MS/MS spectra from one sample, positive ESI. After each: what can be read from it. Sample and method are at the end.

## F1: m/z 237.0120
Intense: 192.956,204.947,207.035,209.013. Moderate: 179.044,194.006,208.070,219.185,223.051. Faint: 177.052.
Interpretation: Reads as inorganic or metal-containing ion. This scan alone may not settle the call. Retention time: 720 s.

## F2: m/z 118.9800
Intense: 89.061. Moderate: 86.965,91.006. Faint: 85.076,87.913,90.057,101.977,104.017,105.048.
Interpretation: Reads as inorganic or metal-containing ion. This scan alone may not settle the call. Retention time: 753 s.

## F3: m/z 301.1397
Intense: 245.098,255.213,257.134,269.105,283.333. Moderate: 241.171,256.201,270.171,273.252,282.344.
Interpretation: The ion is C16H22NaO4+. Another ion of the same compound would help confirm this. Much of the strong signal is not assigned to this ion. Retention time: 717 s.

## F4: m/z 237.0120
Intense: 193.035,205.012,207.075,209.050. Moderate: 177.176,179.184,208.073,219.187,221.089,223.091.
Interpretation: Reads as inorganic or metal-containing ion. This scan alone may not settle the call. Retention time: 719 s.

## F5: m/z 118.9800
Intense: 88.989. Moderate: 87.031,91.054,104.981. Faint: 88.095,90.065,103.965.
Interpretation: Reads as inorganic or metal-containing ion. This scan alone may not settle the call. Retention time: 763 s.

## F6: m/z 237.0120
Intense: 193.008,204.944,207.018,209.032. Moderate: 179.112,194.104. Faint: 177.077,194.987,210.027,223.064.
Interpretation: Reads as inorganic or metal-containing ion. This scan alone may not settle the call. Retention time: 764 s.

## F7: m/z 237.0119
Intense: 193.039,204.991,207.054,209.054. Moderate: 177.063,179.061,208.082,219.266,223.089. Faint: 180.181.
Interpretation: Reads as inorganic or metal-containing ion. This scan alone may not settle the call. Retention time: 717 s.

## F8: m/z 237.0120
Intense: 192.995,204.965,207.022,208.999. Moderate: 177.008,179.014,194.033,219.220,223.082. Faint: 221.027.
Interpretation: Reads as inorganic or metal-containing ion. This scan alone may not settle the call. Retention time: 725 s.

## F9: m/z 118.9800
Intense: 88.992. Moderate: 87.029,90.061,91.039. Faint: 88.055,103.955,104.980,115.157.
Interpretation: Reads as inorganic or metal-containing ion. This scan alone may not settle the call. Retention time: 771 s.

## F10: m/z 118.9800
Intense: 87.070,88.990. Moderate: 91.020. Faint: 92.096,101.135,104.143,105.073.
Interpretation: Reads as inorganic or metal-containing ion. This scan alone may not settle the call. Retention time: 757 s.

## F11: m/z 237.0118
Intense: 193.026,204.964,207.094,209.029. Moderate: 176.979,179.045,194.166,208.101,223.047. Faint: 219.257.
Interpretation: Reads as inorganic or metal-containing ion. This scan alone may not settle the call. Retention time: 727 s.

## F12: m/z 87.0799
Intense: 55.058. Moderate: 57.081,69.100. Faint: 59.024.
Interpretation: The ion is C5H11O+. This scan alone may not settle the call. Much of the strong signal is not assigned to this ion. Retention time: 734 s.

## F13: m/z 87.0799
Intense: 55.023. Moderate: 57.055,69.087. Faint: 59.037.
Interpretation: Best ion formula, uncertain: C5H11O+. This scan alone may not settle the call. Much of the strong signal is not assigned to this ion. Retention time: 721 s.

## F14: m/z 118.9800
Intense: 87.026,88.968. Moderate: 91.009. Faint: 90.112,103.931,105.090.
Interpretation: Reads as inorganic or metal-containing ion. This scan alone may not settle the call. Retention time: 770 s.

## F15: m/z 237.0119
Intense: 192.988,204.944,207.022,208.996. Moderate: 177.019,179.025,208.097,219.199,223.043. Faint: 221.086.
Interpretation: Reads as inorganic or metal-containing ion. This scan alone may not settle the call. Retention time: 721 s.

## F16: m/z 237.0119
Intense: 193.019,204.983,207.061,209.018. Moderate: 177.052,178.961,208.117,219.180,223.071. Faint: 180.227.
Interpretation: Reads as inorganic or metal-containing ion. This scan alone may not settle the call. Retention time: 724 s.

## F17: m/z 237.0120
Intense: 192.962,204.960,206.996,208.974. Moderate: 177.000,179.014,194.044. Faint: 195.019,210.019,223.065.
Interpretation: Reads as inorganic or metal-containing ion. This scan alone may not settle the call. Retention time: 759 s.

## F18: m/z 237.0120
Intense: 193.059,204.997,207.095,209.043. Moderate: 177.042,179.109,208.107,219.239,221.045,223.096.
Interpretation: Reads as inorganic or metal-containing ion. This scan alone may not settle the call. Retention time: 720 s.

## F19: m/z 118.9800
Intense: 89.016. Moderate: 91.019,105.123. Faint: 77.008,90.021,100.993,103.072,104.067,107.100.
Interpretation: Reads as inorganic or metal-containing ion. This scan alone may not settle the call. Retention time: 721 s.

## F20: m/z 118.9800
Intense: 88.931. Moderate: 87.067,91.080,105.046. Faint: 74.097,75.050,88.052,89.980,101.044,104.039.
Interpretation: Reads as inorganic or metal-containing ion. This scan alone may not settle the call. Retention time: 723 s.

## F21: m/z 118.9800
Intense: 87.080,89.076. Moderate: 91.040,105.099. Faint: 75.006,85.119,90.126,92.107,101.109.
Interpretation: Reads as inorganic or metal-containing ion. This scan alone may not settle the call. Retention time: 750 s.

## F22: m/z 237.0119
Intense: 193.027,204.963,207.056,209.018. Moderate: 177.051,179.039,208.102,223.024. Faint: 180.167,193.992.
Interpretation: Reads as inorganic or metal-containing ion. This scan alone may not settle the call. Retention time: 717 s.

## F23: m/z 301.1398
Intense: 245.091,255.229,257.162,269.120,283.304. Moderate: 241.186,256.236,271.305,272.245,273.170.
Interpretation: The ion is C16H22NaO4+. Another ion of the same compound would help confirm this. Much of the strong signal is not assigned to this ion. Retention time: 719 s.

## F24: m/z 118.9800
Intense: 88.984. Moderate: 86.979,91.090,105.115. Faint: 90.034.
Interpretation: Reads as inorganic or metal-containing ion. Retention time: 716 s.

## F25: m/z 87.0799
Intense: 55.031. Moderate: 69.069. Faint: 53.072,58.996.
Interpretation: Best ion formula, uncertain: C5H11O+. Much of the strong signal is not assigned to this ion. Retention time: 722 s.

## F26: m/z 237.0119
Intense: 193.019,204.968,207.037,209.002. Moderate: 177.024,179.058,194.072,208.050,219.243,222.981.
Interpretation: Reads as inorganic or metal-containing ion. This scan alone may not settle the call. Retention time: 728 s.

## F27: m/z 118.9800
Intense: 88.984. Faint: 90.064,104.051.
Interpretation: Reads as inorganic or metal-containing ion. This scan alone may not settle the call. Retention time: 719 s.

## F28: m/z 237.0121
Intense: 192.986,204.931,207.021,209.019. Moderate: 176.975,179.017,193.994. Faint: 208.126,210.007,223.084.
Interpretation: Reads as inorganic or metal-containing ion. This scan alone may not settle the call. Retention time: 761 s.

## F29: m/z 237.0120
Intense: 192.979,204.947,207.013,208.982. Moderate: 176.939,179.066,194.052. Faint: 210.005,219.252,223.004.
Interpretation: Reads as inorganic or metal-containing ion. This scan alone may not settle the call. Retention time: 770 s.

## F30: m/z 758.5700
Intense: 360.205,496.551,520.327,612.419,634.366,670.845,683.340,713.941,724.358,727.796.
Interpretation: Best ion formula, uncertain: C42H81NO8P+. This scan alone may not settle the call. Retention time: 720 s.

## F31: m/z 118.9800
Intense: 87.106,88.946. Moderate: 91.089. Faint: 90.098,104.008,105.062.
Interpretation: Reads as inorganic or metal-containing ion. This scan alone may not settle the call. Retention time: 722 s.

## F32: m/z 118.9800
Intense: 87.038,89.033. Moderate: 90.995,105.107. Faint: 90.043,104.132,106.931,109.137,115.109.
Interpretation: Reads as inorganic or metal-containing ion. This scan alone may not settle the call. Retention time: 760 s.

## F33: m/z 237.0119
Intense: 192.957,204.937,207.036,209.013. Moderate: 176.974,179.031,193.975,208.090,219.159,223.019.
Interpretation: Reads as inorganic or metal-containing ion. This scan alone may not settle the call. Retention time: 723 s.

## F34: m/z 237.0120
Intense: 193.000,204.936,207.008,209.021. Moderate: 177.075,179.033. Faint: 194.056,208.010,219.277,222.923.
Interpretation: Reads as inorganic or metal-containing ion. This scan alone may not settle the call. Retention time: 760 s.

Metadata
Source: Homo sapiens
MS platform: LTQ Orbitrap Velos (Thermo Scientific)
Material: maternal plasma
Study: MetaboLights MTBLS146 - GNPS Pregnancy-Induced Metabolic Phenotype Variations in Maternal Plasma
